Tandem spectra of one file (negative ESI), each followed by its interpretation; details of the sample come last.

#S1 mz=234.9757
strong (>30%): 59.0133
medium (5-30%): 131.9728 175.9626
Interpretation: Small ions: 59.0133 C2H3O2-. Ranked ion formulas (unconfirmed): C6H4ClN2O6- (100% of fragment height). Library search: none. RT 35.5 min.

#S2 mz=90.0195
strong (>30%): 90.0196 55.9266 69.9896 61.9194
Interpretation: Tentative composition C2H4NO3-. Some main peaks are unassigned, so the spectrum may be mixed. RT 36.5 min.

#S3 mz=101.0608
strong (>30%): 101.0608 [precursor]
medium (5-30%): 57.0340 [C3H5O- (C2H4O lost)] 68.9977
weak (<5%): 75.0253
Interpretation: C5H9O2-; most likely C5H10O2 as [M-H]-. No structure assigned. RT 38.1 min.
Ranked candidates for C5H10O2 [M-H]-: 37% isovalerate, CC(C)CC(=O)O; 11% 2-methylbutanoate, CCC(C)C(=O)O; 52% other

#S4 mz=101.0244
strong (>30%): 57.0340 [C3H5O- (CO2 lost)]
medium (5-30%): 68.9977 [C3HO2- (CH4O lost)] 101.0245 [precursor] 90.0251 92.1119 54.0152
Interpretation: C4H5O3-; most likely C4H6O3 as [M-H]-. No structure assigned. RT 38.9 min.
Ranked candidates for C4H6O3 [M-H]-: 27% Acetoacetic acid, CC(=O)CC(=O)O; 9% Succinic acid semialdehyde, O=CCCC(=O)O; 7% buta-1,3-diene-1,1,4-triol, OC=CC=C(O)O; 3% 3-hydroxy-2-methylprop-2-enoic acid, CC(=CO)C(=O)O; 54% other

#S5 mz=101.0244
strong (>30%): 57.0340 [C3H5O- (CO2 lost)] 101.0245 [precursor]
medium (5-30%): 68.9978 [C3HO2- (CH4O lost)] 63.0290 62.0149
Interpretation: C4H5O3-; most likely C4H6O3 as [M-H]-. No structure assigned. RT 39.7 min.
Ranked candidates for C4H6O3 [M-H]-: 30% Acetoacetic acid, CC(=O)CC(=O)O; 8% Succinic acid semialdehyde, O=CCCC(=O)O; 5% 3-hydroxybut-3-enoic Acid, C=C(O)CC(=O)O; 57% other

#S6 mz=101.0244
strong (>30%): 57.0340 [C3H5O- (CO2 lost)] 101.0244 [precursor]
medium (5-30%): 68.9978 [C3HO2- (CH4O lost)] 95.0264
Interpretation: C4H5O3-; most likely C4H6O3 as [M-H]-. No structure assigned. The spectrum may be mixed. RT 40.1 min.
Ranked candidates for C4H6O3 [M-H]-: 30% Acetoacetic acid, CC(=O)CC(=O)O; 6% Succinic acid semialdehyde, O=CCCC(=O)O; 4% 3-hydroxybut-3-enoic Acid, C=C(O)CC(=O)O; 60% other

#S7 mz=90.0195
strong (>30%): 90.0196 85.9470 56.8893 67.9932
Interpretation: Tentative composition C2H4NO3-. Some main peaks are unassigned, so the spectrum may be mixed. RT 41.0 min.

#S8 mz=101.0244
strong (>30%): 57.0340 [C3H5O- (CO2 lost)] 101.0243 [precursor]
medium (5-30%): 87.9447
Interpretation: C4H5O3-; most likely C4H6O3 as [M-H]-. No structure assigned. This scan alone may not settle the call. RT 41.1 min.
Ranked candidates for C4H6O3 [M-H]-: 11% 3-methoxyprop-2-enoic acid, COC=CC(=O)O; 8% 2-Oxobutyric acid, CCC(=O)C(=O)O; 4% 2-methoxyprop-2-enoic acid, C=C(OC)C(=O)O; 3% Succinic acid semialdehyde, O=CCCC(=O)O; 74% other

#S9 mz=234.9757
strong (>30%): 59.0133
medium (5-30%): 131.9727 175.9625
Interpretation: Small ions: 59.0133 C2H3O2-. Ranked ion formulas (unconfirmed): C6H4ClN2O6- (93% of fragment height). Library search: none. RT 41.5 min.

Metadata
Species: Mus musculus
MS platform: Thermo Exactive Plus Orbitrap
This injection: material: bone marrow-derived macrophages; treatment: cystine starvation; genotype: wild type; method: HILIC, negative mode; time: 9 h; chromatography: HILIC; XBridge BEH Amide (150 x 2.1mm, 2.5um)
Data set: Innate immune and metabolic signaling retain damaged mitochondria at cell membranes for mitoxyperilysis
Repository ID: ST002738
